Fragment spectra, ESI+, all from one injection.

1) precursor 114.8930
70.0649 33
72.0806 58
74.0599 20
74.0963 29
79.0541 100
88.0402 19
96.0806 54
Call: Unknown. Retention 2.3 min.

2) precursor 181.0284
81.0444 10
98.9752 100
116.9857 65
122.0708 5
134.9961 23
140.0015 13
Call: Likely inorganic or metal-containing ion. (p = 0.80). Retention 2.1 min.

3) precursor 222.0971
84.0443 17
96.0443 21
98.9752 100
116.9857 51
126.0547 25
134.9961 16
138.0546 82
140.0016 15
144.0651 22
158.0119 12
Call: The ion is C8H16NO6+. Some main peaks are unassigned, so the spectrum may be mixed. Retention 2.1 min.

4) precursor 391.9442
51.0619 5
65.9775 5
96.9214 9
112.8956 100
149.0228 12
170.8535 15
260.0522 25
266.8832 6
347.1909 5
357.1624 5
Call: Likely inorganic or metal-containing ion. (p = 0.80). Retention 2.0 min.

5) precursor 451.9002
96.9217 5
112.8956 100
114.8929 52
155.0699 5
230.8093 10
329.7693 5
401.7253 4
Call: Likely inorganic or metal-containing ion. (p = 0.80). Retention 2.3 min.

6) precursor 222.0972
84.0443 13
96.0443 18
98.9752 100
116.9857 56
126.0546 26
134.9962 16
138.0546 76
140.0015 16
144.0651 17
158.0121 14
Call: The ion is C8H16NO6+. Some main peaks are unassigned, so the spectrum may be mixed. Retention 2.0 min.

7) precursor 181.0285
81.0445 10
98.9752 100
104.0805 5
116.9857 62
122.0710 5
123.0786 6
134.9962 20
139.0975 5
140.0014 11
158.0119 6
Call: Reads as calcium adduct ion (CaC6H9N2O2+). (p = 0.89). Retention 2.2 min.

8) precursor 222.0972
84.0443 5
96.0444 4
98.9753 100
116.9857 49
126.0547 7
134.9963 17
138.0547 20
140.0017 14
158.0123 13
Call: The ion is C8H16NO6+. Some main peaks are unassigned, so the spectrum may be mixed. Retention 2.4 min.

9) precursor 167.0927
81.0447 100 C4H5N2+ loss of C3H6N2O
122.0711 34 C6H8N3+ loss of CH3NO
139.0975 41 C6H11N4+ loss of CO
167.0923 48 C7H11N4O+ precursor
Call: Tentatively 4-amino-5-formamidomethyl-2-methylpyrimidine, Cc1ncc(CNC=O)c(N)n1 (C7H10N4O, [M+H]+). (p = 0.66). Retention 2.1 min.
Chance of each structure for C7H10N4O [M+H]+: 4-amino-5-formamidomethyl-2-methylpyrimidine, Cc1ncc(CNC=O)c(N)n1, p=0.66 | something else, p=0.34

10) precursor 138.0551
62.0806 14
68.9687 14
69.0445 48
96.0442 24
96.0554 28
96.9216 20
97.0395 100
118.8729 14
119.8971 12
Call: The ion is C7H8NO2+. May be an in-source fragment. Retention 2.6 min.

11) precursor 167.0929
81.0447 100 C4H5N2+ loss of C3H6N2O
122.0711 46 C6H8N3+ loss of CH3NO
139.0975 40 C6H11N4+ loss of CO
167.0922 46 C7H11N4O+ precursor
Call: Tentatively 4-amino-5-formamidomethyl-2-methylpyrimidine, Cc1ncc(CNC=O)c(N)n1 (C7H10N4O, [M+H]+). (p = 0.65). Retention 2.5 min.
Chance of each structure for C7H10N4O [M+H]+: 4-amino-5-formamidomethyl-2-methylpyrimidine, Cc1ncc(CNC=O)c(N)n1, p=0.65 | something else, p=0.35

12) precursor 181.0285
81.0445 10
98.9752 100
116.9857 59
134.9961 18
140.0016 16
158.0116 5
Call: Reads as calcium adduct ion (CaC6H9N2O2+). (p = 0.89). Retention 2.5 min.

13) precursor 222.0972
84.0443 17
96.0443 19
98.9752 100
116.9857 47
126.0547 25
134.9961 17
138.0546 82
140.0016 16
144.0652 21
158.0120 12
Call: The ion is C8H16NO6+. Some main peaks are unassigned, so the spectrum may be mixed. Retention 2.2 min.

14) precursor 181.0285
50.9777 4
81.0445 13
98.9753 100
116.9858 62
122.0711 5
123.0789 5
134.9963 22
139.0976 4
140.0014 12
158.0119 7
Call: Reads as calcium adduct ion (CaC6H9N2O2+). (p = 0.89). Retention 2.3 min.

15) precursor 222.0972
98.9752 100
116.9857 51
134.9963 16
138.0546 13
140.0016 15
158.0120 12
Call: The ion is C8H16NO6+. Another ion of the same compound would help confirm this. Some main peaks are unassigned, so the spectrum may be mixed. Retention 2.6 min.

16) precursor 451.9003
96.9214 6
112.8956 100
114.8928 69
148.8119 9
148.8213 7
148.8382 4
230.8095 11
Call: Likely inorganic or metal-containing ion. (p = 0.80). Retention 2.2 min.

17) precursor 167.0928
81.0447 100 C4H5N2+ loss of C3H6N2O
122.0711 35 C6H8N3+ loss of CH3NO
139.0976 43 C6H11N4+ loss of CO
167.0923 49 C7H11N4O+ precursor
Call: Tentatively 4-amino-5-formamidomethyl-2-methylpyrimidine, Cc1ncc(CNC=O)c(N)n1 (C7H10N4O, [M+H]+). (p = 0.66). Retention 2.6 min.
Chance of each structure for C7H10N4O [M+H]+: 4-amino-5-formamidomethyl-2-methylpyrimidine, Cc1ncc(CNC=O)c(N)n1, p=0.66 | something else, p=0.34

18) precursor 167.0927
81.0447 100 C4H5N2+ loss of C3H6N2O
122.0710 47 C6H8N3+ loss of CH3NO
139.0975 42 C6H11N4+ loss of CO
167.0923 50 C7H11N4O+ precursor
Call: Tentatively 4-amino-5-formamidomethyl-2-methylpyrimidine, Cc1ncc(CNC=O)c(N)n1 (C7H10N4O, [M+H]+). (p = 0.65). Retention 2.4 min.
Chance of each structure for C7H10N4O [M+H]+: 4-amino-5-formamidomethyl-2-methylpyrimidine, Cc1ncc(CNC=O)c(N)n1, p=0.65 | something else, p=0.35

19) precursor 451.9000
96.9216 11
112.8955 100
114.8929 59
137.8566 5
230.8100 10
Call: Likely inorganic or metal-containing ion. (p = 0.80). Retention 2.0 min.

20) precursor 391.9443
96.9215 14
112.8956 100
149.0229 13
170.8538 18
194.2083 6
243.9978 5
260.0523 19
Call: Likely inorganic or metal-containing ion. (p = 0.80). Retention 2.2 min.

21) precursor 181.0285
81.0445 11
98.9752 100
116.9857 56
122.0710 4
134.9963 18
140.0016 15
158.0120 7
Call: Reads as calcium adduct ion (CaC6H9N2O2+). (p = 0.89). Retention 2.4 min.

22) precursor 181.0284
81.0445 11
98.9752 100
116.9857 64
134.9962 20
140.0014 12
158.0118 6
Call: Reads as calcium adduct ion (CaC6H9N2O2+). (p = 0.89). Retention 2.0 min.

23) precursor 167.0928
81.0447 100 C4H5N2+ loss of C3H6N2O
122.0710 42 C6H8N3+ loss of CH3NO
139.0976 34 C6H11N4+ loss of CO
167.0923 49 C7H11N4O+ precursor
Call: Tentatively 4-amino-5-formamidomethyl-2-methylpyrimidine, Cc1ncc(CNC=O)c(N)n1 (C7H10N4O, [M+H]+). (p = 0.65). Retention 2.2 min.
Chance of each structure for C7H10N4O [M+H]+: 4-amino-5-formamidomethyl-2-methylpyrimidine, Cc1ncc(CNC=O)c(N)n1, p=0.65 | something else, p=0.35

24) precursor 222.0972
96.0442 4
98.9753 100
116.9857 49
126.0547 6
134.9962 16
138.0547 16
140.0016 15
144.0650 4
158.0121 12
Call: The ion is C8H16NO6+. Some main peaks are unassigned, so the spectrum may be mixed. Retention 2.5 min.

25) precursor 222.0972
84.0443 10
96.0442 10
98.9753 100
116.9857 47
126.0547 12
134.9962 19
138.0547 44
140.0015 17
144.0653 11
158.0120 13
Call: The ion is C8H16NO6+. Some main peaks are unassigned, so the spectrum may be mixed. Retention 2.3 min.

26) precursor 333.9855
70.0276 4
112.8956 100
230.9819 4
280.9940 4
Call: Likely inorganic or metal-containing ion. (p = 0.65). Retention 2.1 min.

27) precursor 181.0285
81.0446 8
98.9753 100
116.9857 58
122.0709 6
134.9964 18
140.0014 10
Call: Reads as calcium adduct ion (CaC6H9N2O2+). (p = 0.89). Retention 2.6 min.

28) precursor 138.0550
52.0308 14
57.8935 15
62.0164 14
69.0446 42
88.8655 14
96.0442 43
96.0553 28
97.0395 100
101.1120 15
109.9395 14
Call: The ion is C7H8NO2+. May be an in-source fragment. Retention 2.4 min.

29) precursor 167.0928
81.0447 100 C4H5N2+ loss of C3H6N2O
122.0710 42 C6H8N3+ loss of CH3NO
139.0975 40 C6H11N4+ loss of CO
167.0923 46 C7H11N4O+ precursor
Call: Tentatively 4-amino-5-formamidomethyl-2-methylpyrimidine, Cc1ncc(CNC=O)c(N)n1 (C7H10N4O, [M+H]+). (p = 0.66). Retention 2.4 min.
Chance of each structure for C7H10N4O [M+H]+: 4-amino-5-formamidomethyl-2-methylpyrimidine, Cc1ncc(CNC=O)c(N)n1, p=0.66 | something else, p=0.34

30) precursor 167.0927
81.0446 100 C4H5N2+ loss of C3H6N2O
122.0711 33 C6H8N3+ loss of CH3NO
139.0975 43 C6H11N4+ loss of CO
167.0924 46 C7H11N4O+ precursor
Call: Tentatively 4-amino-5-formamidomethyl-2-methylpyrimidine, Cc1ncc(CNC=O)c(N)n1 (C7H10N4O, [M+H]+). Likely class: Diazines. (p = 0.65). Retention 2.0 min.
Chance of each structure for C7H10N4O [M+H]+: 4-amino-5-formamidomethyl-2-methylpyrimidine, Cc1ncc(CNC=O)c(N)n1, p=0.65 | something else, p=0.35

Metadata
Mass spectrometer: Thermo Fusion
Run details: material: metabolite standards; run type: standard; method: positive ion mode
Data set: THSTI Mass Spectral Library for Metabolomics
